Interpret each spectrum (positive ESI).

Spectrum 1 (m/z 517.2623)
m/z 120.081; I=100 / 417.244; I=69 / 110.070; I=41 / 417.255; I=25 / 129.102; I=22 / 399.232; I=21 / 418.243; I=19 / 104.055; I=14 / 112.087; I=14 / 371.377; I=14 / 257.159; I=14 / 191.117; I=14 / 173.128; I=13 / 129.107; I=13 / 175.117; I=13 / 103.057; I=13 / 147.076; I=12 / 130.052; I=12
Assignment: Low-mass fragments fit 147.076 C5H11N2O3+, 120.081 C8H10N+. Often a marker: 120.081 (phenylalanine immonium); isomers are possible. The spectrum may be mixed. Retention time: 438 s. Energy setting: 15.

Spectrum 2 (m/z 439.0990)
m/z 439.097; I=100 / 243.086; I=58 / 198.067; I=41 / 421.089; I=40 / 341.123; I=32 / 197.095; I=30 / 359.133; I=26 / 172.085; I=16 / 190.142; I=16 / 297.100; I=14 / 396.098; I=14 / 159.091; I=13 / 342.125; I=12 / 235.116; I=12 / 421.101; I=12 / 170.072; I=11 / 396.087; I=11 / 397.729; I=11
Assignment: Mass differences fit H2O to 421.089, HNCO to 396.098, HPO3 to 359.133, H3PO4 to 341.123. Retention time: 431 s. Energy setting: 15.

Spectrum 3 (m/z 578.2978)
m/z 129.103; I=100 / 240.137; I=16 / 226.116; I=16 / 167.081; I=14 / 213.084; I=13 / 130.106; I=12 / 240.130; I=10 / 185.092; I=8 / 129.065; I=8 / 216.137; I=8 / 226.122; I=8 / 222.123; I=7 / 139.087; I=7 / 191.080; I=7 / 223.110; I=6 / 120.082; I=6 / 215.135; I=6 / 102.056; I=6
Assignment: Low-mass fragments fit 120.082 C8H10N+, 102.056 C4H8NO2+. The spectrum may be mixed. Retention time: 466 s. Energy setting: 15.

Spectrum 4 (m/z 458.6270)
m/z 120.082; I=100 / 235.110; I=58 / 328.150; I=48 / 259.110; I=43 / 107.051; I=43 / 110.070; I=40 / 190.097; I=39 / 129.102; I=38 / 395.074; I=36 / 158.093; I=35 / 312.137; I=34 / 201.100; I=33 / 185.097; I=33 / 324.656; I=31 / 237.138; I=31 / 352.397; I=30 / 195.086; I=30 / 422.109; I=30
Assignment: Low-mass fragments fit 120.082 C8H10N+, 107.051 C7H7O+. Often a marker: 120.082 (phenylalanine immonium); isomers are possible. The spectrum may be mixed. Retention time: 433 s. Energy setting: 15.

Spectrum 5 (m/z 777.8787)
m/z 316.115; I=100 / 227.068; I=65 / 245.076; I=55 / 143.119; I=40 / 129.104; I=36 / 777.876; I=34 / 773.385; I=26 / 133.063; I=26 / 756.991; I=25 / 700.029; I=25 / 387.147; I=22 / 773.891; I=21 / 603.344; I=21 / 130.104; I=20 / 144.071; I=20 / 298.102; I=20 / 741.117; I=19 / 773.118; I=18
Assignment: Reads as multiply charged ion. This ion alone may not settle the call. Confidence 0.90. The spectrum may be mixed. Retention time: 427 s. Energy setting: 15.

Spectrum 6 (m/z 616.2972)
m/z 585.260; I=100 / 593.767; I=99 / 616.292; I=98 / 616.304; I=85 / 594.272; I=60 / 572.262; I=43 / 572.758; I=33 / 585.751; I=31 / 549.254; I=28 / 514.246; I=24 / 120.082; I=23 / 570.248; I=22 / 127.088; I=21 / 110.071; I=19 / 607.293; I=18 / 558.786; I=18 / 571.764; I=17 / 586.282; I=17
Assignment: Mass differences fit CH5N to 585.260. Low-mass fragments fit 127.088 C6H11N2O+, 120.082 C8H10N+. Often a marker: 120.082 (phenylalanine immonium); isomers are possible. The spectrum may be mixed. Retention time: 438 s. Energy setting: 15.

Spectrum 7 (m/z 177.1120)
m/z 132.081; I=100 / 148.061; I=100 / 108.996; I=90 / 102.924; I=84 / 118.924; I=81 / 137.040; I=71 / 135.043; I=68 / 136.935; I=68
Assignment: Best ion formula, uncertain: C8H17O4+. Possibly formed in the source. Much of the strong signal is not assigned to this ion. Retention time: 425 s. Energy setting: 15.

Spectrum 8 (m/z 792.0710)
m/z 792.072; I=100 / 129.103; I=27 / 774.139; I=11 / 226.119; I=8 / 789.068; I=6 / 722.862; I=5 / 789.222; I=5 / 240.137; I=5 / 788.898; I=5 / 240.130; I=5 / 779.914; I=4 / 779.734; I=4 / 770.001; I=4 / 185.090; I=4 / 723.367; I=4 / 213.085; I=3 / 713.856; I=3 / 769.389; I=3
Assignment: Reads as multiply charged ion. This ion alone may not settle the call. Confidence 0.90. The spectrum may be mixed. Retention time: 458 s. Energy setting: 15.

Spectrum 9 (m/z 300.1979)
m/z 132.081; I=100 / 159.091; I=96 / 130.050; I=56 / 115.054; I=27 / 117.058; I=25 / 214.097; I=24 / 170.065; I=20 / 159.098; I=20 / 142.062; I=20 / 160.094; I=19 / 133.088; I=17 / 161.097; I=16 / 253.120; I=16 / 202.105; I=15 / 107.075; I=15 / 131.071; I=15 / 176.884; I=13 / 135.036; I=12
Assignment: Low-mass fragments fit 132.081 C9H10N+. Retention time: 426 s. Energy setting: 15.

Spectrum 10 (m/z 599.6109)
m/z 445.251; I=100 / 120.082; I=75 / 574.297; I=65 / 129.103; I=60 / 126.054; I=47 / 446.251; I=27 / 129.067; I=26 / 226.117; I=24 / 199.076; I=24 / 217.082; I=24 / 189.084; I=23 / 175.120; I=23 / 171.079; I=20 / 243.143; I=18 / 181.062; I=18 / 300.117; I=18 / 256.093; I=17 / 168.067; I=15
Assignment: Low-mass fragments fit 120.082 C8H10N+. Often a marker: 120.082 (phenylalanine immonium); isomers are possible. The spectrum may be mixed. Retention time: 441 s. Energy setting: 15.

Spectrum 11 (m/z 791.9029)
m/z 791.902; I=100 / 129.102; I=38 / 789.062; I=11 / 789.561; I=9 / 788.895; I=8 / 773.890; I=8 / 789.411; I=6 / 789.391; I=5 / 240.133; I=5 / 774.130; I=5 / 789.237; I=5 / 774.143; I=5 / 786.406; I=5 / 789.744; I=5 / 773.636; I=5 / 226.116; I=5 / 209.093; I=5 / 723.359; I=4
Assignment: Reads as multiply charged ion. This ion alone may not settle the call. Confidence 0.90. The spectrum may be mixed. Retention time: 456 s. Energy setting: 15.

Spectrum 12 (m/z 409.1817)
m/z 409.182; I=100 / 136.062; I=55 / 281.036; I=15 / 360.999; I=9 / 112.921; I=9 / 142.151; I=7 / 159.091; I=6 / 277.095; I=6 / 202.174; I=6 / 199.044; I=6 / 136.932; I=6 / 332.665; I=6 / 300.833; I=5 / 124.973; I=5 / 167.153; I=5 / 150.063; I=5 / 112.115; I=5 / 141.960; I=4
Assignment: Best ion formula, uncertain: C16H34KO9+. This ion alone may not settle the call. Retention time: 424 s. Energy setting: 15.

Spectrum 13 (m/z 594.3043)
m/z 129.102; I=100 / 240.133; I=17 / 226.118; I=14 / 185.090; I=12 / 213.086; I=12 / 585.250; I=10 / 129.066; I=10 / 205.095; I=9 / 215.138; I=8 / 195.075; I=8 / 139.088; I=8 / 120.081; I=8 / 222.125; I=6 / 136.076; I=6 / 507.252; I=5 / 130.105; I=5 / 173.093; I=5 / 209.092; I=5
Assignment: Low-mass fragments fit 139.088 C7H11N2O+, 129.066 C5H9N2O2+, 120.081 C8H10N+. The spectrum may be mixed. Retention time: 466 s. Energy setting: 15.

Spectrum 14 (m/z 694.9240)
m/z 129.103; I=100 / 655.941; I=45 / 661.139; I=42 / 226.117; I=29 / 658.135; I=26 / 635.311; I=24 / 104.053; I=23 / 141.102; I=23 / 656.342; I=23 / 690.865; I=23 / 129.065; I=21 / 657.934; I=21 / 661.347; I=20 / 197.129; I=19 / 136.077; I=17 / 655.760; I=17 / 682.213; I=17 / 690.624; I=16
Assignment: Low-mass fragments fit 136.077 C8H10NO+, 129.103 C6H13N2O+. Often a marker: 136.077 (tyrosine immonium); isomers are possible. The spectrum may be mixed. Retention time: 458 s. Energy setting: 15.

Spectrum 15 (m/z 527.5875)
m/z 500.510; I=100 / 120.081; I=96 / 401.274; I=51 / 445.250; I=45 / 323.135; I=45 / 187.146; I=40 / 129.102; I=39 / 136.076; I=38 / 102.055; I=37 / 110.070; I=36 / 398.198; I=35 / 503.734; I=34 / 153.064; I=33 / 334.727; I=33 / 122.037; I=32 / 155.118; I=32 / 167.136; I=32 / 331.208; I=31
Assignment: Low-mass fragments fit 120.081 C8H10N+, 102.055 C4H8NO2+. Often a marker: 120.081 (phenylalanine immonium); isomers are possible. The spectrum may be mixed. Retention time: 430 s. Energy setting: 15.

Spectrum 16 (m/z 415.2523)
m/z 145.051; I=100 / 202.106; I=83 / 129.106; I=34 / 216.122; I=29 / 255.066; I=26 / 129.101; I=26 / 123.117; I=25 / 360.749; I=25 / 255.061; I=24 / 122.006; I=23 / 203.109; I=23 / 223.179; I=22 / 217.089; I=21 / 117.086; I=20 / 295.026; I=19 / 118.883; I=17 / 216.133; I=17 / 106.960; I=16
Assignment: Low-mass fragments fit 123.117 C9H15+. Retention time: 448 s. Energy setting: 15.

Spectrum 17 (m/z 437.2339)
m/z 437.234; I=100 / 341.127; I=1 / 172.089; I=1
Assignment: Ion formula C18H38NaO10+; adduct and structure open. This ion alone may not settle the call. Retention time: 450 s. Energy setting: 15.

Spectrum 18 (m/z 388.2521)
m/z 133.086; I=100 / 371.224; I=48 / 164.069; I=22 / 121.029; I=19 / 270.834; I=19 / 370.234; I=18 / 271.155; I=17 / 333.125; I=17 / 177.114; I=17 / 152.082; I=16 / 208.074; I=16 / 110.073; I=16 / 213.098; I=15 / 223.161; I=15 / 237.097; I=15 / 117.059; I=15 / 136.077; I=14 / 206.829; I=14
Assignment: [M+NH4]+ of C16H34O9, probably Octaethylene glycol, OCCOCCOCCOCCOCCOCCOCCOCCO. Retention time: 417 s. Energy setting: 15.

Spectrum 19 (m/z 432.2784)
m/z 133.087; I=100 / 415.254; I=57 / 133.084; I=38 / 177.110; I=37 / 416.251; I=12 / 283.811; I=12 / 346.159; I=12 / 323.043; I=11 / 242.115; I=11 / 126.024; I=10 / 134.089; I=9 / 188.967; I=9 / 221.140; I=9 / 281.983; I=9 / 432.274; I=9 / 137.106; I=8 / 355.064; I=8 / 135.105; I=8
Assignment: [M+NH4]+ of C18H38O10, probably Nonaethylene glycol, OCCOCCOCCOCCOCCOCCOCCOCCOCCO. Class: Organooxygen compounds. A better scan would help confirm this. Confidence 0.86. Retention time: 451 s. Energy setting: 15.
Possible structures for C18H38O10 [M+NH4]+ (probability): Nonaethylene glycol, OCCOCCOCCOCCOCCOCCOCCOCCOCCO 0.86; none of these 0.14

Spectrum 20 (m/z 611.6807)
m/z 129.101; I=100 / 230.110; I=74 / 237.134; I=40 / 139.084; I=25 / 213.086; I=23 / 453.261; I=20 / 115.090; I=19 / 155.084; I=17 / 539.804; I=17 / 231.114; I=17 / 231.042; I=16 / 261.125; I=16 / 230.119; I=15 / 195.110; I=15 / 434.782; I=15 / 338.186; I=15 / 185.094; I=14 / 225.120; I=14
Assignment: Not annotated. The spectrum may be mixed. Retention time: 463 s. Energy setting: 15.

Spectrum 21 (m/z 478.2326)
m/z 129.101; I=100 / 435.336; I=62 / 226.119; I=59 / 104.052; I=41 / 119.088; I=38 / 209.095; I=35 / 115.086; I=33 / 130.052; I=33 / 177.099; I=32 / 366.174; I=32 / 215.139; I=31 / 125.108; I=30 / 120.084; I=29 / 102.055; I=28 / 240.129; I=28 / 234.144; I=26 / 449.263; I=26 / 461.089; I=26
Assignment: Low-mass fragments fit 125.108 C7H13N2+, 115.086 C5H11N2O+, 102.055 C4H8NO2+. The spectrum may be mixed. Retention time: 463 s. Energy setting: 15.

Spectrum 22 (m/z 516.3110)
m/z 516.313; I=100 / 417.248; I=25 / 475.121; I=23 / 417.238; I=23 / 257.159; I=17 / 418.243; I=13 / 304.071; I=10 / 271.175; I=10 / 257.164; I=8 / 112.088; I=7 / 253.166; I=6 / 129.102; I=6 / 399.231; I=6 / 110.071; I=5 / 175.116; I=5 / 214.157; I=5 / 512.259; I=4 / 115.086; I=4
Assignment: C22H42N7O7+; most likely C22H41N7O7 as [M+H]+. No structure assigned. A better scan would help confirm this. Confidence 0.83. Retention time: 441 s. Energy setting: 15.

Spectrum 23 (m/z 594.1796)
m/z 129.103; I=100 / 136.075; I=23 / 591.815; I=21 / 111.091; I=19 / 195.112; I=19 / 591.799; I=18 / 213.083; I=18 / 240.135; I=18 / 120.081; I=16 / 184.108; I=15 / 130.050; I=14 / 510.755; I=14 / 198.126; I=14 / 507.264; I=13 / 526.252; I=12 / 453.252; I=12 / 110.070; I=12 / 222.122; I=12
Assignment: Formula candidates: C21H33N5O13P+ (64% of fragment height). Low-mass fragments fit 130.050 C5H8NO3+, 129.103 C6H13N2O+, 120.081 C8H10N+. Often a marker: 120.081 (phenylalanine immonium); isomers are possible. The spectrum may be mixed. Retention time: 462 s. Energy setting: 15.

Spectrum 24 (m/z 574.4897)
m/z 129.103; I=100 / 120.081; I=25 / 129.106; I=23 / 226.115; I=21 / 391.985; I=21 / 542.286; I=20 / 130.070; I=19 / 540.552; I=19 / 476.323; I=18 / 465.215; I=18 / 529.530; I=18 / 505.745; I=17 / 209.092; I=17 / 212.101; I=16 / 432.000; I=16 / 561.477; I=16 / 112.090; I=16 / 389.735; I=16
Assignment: Low-mass fragments fit 120.081 C8H10N+. Often a marker: 120.081 (phenylalanine immonium); isomers are possible. The spectrum may be mixed. Retention time: 464 s. Energy setting: 15.

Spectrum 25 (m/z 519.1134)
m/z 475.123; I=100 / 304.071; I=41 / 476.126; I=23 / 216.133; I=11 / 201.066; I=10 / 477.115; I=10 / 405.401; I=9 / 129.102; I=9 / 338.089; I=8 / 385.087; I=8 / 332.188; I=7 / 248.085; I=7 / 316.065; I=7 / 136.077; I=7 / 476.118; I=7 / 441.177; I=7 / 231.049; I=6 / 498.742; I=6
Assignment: Likely iron adduct ion: FeC18H29N3O11+. A better scan would help confirm this. Confidence 0.72. The spectrum may be mixed. Retention time: 445 s. Energy setting: 15.

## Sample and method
MS platform: Waters SYNAPT G2-S
